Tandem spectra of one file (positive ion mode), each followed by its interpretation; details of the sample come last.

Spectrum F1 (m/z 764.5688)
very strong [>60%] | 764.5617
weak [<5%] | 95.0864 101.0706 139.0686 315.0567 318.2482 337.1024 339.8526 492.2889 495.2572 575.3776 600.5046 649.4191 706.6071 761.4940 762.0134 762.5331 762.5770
The ion is C42H79NNaO9+. This ion alone may not settle the call. RT 13.7 min.

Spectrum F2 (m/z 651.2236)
very strong [>60%] | 337.1050
strong [25-60%] | 338.1063
medium [5-25%] | 266.9400 284.9821 [C8H6NaO10+] 328.1593 337.1494 339.1064 398.8182 518.8847 540.0060 622.0275
weak [<5%] | 366.1471 533.7872
Best ion formula, uncertain: C36H36NaO10+. Estimated probability 0.59. RT 16.4 min.

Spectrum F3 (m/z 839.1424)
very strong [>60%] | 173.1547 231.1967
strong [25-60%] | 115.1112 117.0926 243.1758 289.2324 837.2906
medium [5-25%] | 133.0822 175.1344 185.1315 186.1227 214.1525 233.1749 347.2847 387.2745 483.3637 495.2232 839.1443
Unknown. RT 19.6 min.

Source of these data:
Source given for the study: Colostethus panamansis
MS platform: maXis
This injection: medium: R2A broth; extract: ethyl acetate; setting: ventral skin
Project: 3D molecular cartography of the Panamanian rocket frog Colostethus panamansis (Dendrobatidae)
